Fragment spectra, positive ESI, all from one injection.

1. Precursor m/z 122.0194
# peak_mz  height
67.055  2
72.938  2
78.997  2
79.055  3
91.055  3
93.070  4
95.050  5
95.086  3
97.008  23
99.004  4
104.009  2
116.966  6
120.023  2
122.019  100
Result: Formula: undetermined. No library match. It comes off at 41 s.

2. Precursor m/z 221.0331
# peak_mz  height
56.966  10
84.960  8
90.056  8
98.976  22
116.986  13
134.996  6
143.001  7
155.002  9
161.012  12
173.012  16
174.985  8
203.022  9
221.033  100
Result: Reads as calcium adduct ion (CaC6H13O6+). It comes off at 34 s.

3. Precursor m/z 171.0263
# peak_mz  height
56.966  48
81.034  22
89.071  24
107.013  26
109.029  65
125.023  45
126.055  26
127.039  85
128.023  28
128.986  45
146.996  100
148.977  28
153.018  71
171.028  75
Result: Best ion formula, uncertain: C5H8NaO5+. This spectrum alone may not be enough to confirm it. Much of the strong signal is not assigned to this ion. It comes off at 24 s.

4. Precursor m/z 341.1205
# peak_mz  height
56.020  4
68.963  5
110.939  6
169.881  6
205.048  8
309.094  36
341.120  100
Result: Best ion formula, uncertain: C14H22NaO8+. It comes off at 27 s.

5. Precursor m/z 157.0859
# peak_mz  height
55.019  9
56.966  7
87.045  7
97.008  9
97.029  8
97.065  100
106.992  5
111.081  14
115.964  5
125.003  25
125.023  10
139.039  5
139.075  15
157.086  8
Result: C8H13O3+; most likely C8H12O3 as [M+H]+. No structure assigned. It comes off at 27 s.
Candidates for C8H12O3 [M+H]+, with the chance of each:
6-(2-oxopropyl)oxan-2-one, CC(=O)CC1CCCC(=O)O1, p=14%
5-butanoyloxolan-2-one, CCCC(=O)C1CCC(=O)O1, p=8%
3-(3-oxobutyl)oxolan-2-one, CC(=O)CCC1CCOC1=O, p=4%
not listed, p=74%
Fragment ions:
55.019 C3H3O+ (loss of C5H10O2)
87.045 C4H7O2+ (loss of C4H6O)
97.029 C5H5O2+ (loss of C3H8O)
97.065 C6H9O+ (loss of C2H4O2)
111.081 C7H11O+ (loss of CH2O2)
139.075 C8H11O2+ (loss of H2O)
157.086 C8H13O3+ precursor

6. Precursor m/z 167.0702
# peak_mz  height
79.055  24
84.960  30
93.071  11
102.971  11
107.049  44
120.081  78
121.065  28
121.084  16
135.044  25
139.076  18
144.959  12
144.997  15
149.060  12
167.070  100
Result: Mass differences fit CO to 139.076, CH4O to 135.044, CH2O2 to 121.065, C2H4O2 to 107.049. Low-mass fragments fit 139.076 C8H11O2+, 121.065 C8H9O+, 107.049 C7H7O+. Formula: undetermined. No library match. It comes off at 29 s.

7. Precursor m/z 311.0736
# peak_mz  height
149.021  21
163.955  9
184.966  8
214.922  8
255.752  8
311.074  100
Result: C12H16NaO8+; most likely C12H16O8 as [M+Na]+. No structure assigned. It comes off at 29 s.

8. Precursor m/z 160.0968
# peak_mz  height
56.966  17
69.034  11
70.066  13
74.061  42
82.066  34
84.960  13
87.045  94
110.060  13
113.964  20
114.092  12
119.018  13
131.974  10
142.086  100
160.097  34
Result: C7H14NO3+; most likely C7H13NO3 as [M+H]+. No structure assigned. It comes off at 21 s.
Fragment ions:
69.034 C4H5O+ (loss of C3H9NO2)
70.066 C4H8N+ (loss of C3H6O3)
74.061 C3H8NO+ (loss of C4H6O2)
82.066 C5H8N+ (loss of C2H6O3)
87.045 C4H7O2+ (loss of C3H7NO)
110.060 C6H8NO+ (loss of CH6O2)
114.092 C6H12NO+ (loss of CH2O2)
142.086 C7H12NO2+ (loss of H2O)
160.097 C7H14NO3+ precursor

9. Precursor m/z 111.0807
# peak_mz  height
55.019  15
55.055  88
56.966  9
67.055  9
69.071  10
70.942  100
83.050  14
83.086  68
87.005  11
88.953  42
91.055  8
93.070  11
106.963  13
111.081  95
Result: Composition C7H11O+; not identified further. It comes off at 39 s.
Fragment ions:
55.019 C3H3O+ (loss of C4H8)
55.055 C4H7+ (loss of C3H4O)
67.055 C5H7+ (loss of C2H4O)
69.071 C5H9+ (loss of C2H2O)
83.050 C5H7O+ (loss of C2H4)
83.086 C6H11+ (loss of CO)
93.070 C7H9+ (loss of H2O)
111.081 C7H11O+ precursor

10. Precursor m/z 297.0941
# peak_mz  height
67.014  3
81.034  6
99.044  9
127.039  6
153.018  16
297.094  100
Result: Best ion formula, uncertain: C12H18NaO7+. This ion alone may not settle the call. It comes off at 26 s.
Fragment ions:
81.034 C5H5O+
99.044 C5H7O2+ (loss of C7H11NaO5)
127.039 C6H7O3+ (loss of C6H11NaO4)
153.018 C7H5O4+ (loss of C5H13NaO3)
297.094 C12H18NaO7+ precursor

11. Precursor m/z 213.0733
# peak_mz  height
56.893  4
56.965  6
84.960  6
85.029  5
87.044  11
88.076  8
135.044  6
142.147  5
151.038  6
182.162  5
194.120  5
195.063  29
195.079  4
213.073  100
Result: Best ion formula, uncertain: C8H14NaO5+. It comes off at 25 s.

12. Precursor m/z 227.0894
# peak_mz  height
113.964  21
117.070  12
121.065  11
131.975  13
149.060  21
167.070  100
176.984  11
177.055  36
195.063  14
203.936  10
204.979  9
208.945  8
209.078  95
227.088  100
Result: Mass differences fit H2O to 209.078, CH4O to 195.063. Low-mass fragments fit 117.070 C9H9+. Formula: undetermined. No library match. It comes off at 28 s.

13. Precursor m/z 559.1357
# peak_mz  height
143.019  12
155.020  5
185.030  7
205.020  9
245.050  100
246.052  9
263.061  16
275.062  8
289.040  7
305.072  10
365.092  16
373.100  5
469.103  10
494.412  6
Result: Candidate ion formulas, none certain: C24H28N2NaO10S+ (score 0.10, explains 85%). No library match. It comes off at 20 s.

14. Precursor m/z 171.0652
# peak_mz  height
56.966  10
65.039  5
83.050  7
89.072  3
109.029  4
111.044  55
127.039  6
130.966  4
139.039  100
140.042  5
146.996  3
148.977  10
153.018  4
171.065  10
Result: C8H11O4+; most likely C8H10O4 as [M+H]+. No structure assigned. It comes off at 28 s.
Fragment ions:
65.039 C5H5+ (loss of C3H6O4)
83.050 C5H7O+ (loss of C3H4O3)
109.029 C6H5O2+ (loss of C2H6O2)
111.044 C6H7O2+ (loss of C2H4O2)
127.039 C6H7O3+ (loss of C2H4O)
139.039 C7H7O3+ (loss of CH4O)
171.065 C8H11O4+ precursor

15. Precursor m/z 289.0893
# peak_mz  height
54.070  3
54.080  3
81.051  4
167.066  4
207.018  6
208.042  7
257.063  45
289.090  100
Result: Mass differences fit CH4O to 257.063. Candidate ion formulas, none certain: C16H17O3S+ (score 0.21, explains 34%). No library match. It comes off at 26 s.

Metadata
Acquired on: Q Exactive
This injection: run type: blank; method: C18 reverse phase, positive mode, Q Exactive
Data set: ONR Primary - Stool and Plasma
